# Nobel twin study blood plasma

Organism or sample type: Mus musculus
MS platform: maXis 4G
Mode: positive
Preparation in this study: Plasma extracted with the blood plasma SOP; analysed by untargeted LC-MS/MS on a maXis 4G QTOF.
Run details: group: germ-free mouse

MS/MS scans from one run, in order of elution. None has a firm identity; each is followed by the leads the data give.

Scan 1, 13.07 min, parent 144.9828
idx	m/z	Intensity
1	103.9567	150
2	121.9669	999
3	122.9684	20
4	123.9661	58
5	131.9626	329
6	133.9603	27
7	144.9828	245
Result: Tentative composition C5H2N2NaS+. A better scan would help confirm this. Some main peaks are unassigned, so the spectrum may be mixed.

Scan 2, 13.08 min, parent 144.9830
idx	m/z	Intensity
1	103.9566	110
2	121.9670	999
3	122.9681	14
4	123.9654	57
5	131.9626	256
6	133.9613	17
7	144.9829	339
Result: Tentative composition C5H2N2NaS+. A better scan would help confirm this. Some main peaks are unassigned, so the spectrum may be mixed.

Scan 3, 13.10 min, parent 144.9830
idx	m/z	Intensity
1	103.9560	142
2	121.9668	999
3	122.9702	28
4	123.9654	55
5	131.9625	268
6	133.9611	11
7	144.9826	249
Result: Tentative composition C5H2N2NaS+. A better scan would help confirm this. Some main peaks are unassigned, so the spectrum may be mixed.

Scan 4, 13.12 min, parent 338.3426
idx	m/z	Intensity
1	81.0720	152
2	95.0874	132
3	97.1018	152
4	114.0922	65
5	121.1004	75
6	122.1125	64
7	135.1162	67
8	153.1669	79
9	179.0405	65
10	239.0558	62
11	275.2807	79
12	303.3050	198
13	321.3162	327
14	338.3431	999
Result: Probably FA 22:1 amide, C22H43NO, as [M+H]+.

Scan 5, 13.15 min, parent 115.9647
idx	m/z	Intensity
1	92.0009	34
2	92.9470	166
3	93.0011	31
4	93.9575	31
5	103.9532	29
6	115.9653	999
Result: Likely inorganic or metal-containing ion. Estimated probability 0.65.

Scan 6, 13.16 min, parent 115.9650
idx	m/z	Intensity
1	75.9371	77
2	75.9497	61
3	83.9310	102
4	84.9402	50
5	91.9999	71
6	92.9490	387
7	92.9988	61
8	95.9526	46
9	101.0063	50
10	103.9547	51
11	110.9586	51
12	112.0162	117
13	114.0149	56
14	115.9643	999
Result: Likely inorganic or metal-containing ion. Estimated probability 0.65.

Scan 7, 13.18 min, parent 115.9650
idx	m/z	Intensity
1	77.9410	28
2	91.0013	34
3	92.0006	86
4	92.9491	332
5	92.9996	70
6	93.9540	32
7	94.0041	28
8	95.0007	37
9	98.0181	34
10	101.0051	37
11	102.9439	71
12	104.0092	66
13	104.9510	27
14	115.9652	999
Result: Likely inorganic or metal-containing ion. Estimated probability 0.80.

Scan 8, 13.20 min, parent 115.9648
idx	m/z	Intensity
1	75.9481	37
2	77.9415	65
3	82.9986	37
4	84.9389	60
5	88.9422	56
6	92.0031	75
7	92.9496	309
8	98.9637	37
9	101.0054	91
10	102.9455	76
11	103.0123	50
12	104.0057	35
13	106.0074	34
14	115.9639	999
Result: Likely inorganic or metal-containing ion. Estimated probability 0.65.

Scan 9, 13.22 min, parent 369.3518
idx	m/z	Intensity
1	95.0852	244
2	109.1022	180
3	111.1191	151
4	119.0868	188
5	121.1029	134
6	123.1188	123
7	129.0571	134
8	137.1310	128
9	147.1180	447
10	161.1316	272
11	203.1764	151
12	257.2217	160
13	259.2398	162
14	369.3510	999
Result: Tentatively Cholesterol, CC(C)CCCC(C)C1CCC2C3CC=C4CC(O)CCC4(C)C3CCC12C or a related isomer (C27H46O, [M+H-H2O]+).

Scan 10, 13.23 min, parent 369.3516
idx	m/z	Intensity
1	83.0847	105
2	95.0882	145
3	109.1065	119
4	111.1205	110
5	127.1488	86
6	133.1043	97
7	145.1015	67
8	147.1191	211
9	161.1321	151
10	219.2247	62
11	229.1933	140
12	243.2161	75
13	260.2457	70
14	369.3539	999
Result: Tentative composition C27H45+.

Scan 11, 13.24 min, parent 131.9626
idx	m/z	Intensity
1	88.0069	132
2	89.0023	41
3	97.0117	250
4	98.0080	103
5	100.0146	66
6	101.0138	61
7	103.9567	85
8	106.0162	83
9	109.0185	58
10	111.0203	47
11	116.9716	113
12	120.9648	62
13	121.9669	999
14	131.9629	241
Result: Likely inorganic or metal-containing ion. A better scan would help confirm this. Estimated probability 0.77.

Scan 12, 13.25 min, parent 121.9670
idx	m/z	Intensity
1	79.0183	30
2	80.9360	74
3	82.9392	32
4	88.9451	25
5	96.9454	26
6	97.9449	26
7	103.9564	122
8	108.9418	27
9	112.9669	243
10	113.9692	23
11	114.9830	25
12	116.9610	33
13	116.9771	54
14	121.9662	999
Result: Likely inorganic or metal-containing ion. Estimated probability 0.65.

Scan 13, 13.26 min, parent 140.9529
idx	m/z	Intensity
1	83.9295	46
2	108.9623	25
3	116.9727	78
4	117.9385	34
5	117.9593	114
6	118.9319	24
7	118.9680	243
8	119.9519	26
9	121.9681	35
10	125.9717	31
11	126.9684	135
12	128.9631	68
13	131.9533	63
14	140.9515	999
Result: Likely inorganic or metal-containing ion. Estimated probability 0.65.

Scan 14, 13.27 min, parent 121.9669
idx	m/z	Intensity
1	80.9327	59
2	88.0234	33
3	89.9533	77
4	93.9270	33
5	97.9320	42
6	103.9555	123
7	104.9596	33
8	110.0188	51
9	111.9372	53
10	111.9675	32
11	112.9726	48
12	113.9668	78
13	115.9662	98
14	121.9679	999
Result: Likely inorganic or metal-containing ion. Estimated probability 0.65.

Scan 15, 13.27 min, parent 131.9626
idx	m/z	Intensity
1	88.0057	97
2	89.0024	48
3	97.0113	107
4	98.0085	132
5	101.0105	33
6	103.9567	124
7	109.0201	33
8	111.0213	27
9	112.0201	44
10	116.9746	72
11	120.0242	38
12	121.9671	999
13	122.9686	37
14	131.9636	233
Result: Likely inorganic or metal-containing ion. A better scan would help confirm this. Estimated probability 0.78.

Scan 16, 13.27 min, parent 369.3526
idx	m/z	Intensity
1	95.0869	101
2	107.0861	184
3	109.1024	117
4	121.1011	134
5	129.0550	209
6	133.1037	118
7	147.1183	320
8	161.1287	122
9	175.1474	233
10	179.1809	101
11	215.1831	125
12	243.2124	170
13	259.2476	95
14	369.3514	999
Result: Tentative composition C27H45+.

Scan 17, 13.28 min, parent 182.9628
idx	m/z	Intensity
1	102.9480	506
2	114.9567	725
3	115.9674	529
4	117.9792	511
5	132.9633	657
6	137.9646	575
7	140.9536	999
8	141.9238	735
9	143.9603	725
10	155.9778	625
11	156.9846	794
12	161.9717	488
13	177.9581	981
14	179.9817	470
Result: Likely inorganic or metal-containing ion. A better scan would help confirm this. Estimated probability 0.78.

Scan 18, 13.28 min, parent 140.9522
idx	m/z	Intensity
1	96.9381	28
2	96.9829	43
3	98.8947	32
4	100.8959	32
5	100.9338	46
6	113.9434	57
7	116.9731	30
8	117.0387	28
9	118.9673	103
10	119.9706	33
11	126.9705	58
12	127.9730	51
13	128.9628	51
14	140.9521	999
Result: Likely inorganic or metal-containing ion. Estimated probability 0.65.

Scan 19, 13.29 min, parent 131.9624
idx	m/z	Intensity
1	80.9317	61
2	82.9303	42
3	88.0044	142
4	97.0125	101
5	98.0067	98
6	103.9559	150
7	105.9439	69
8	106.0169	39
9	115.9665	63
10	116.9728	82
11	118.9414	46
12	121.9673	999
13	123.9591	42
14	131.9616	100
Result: Likely inorganic or metal-containing ion. Estimated probability 0.80.

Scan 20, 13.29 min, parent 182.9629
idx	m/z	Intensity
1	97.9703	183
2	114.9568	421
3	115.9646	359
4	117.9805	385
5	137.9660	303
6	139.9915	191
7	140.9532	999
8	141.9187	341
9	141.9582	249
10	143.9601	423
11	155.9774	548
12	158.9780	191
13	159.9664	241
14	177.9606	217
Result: Likely inorganic or metal-containing ion. Estimated probability 0.65.

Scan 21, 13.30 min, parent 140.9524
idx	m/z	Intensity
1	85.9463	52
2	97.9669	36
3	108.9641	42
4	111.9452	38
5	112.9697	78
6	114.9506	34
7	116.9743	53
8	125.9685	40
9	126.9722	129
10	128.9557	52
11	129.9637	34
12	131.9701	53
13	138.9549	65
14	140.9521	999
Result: Likely inorganic or metal-containing ion. Estimated probability 0.65.

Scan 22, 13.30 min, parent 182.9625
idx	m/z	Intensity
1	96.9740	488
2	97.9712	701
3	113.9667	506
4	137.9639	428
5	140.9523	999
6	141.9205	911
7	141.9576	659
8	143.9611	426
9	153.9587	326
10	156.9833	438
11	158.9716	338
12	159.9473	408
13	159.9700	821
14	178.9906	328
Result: Likely inorganic or metal-containing ion. Estimated probability 0.80.

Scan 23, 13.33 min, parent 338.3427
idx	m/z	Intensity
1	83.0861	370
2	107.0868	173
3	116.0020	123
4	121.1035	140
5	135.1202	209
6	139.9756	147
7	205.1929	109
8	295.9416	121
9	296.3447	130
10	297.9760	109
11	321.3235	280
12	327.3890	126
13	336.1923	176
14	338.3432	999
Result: Tentative composition C22H44NO+.

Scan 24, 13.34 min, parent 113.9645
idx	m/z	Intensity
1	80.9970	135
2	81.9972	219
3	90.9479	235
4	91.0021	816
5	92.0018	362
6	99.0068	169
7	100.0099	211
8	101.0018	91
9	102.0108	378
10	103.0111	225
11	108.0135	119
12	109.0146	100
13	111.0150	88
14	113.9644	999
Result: Likely inorganic or metal-containing ion. A better scan would help confirm this. Estimated probability 0.58.

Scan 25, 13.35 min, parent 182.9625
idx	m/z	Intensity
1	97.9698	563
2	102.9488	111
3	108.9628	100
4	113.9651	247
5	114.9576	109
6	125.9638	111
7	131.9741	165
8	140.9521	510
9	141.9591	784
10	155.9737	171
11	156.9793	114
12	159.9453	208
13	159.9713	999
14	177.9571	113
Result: Likely inorganic or metal-containing ion. Estimated probability 0.80.

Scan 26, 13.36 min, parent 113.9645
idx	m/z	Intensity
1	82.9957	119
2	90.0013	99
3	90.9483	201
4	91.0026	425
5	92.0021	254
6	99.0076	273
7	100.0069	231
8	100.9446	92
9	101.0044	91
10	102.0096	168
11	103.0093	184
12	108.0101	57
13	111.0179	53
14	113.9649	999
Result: Likely inorganic or metal-containing ion. A better scan would help confirm this. Estimated probability 0.67.

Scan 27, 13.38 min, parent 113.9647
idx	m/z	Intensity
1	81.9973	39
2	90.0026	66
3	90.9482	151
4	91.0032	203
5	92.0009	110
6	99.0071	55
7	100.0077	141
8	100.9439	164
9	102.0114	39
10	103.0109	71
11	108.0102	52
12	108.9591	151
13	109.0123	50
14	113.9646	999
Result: Likely inorganic or metal-containing ion. A better scan would help confirm this. Estimated probability 0.65.

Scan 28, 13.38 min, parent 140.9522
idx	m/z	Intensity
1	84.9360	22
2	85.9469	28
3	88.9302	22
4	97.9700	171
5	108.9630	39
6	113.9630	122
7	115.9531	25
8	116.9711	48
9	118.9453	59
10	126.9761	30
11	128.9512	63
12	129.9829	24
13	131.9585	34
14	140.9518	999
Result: Likely inorganic or metal-containing ion. Estimated probability 0.65.

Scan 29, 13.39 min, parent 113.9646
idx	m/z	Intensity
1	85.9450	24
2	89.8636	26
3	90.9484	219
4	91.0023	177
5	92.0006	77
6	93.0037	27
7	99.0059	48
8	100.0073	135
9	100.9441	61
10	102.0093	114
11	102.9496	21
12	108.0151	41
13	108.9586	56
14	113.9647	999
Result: Likely inorganic or metal-containing ion. A better scan would help confirm this. Estimated probability 0.75.
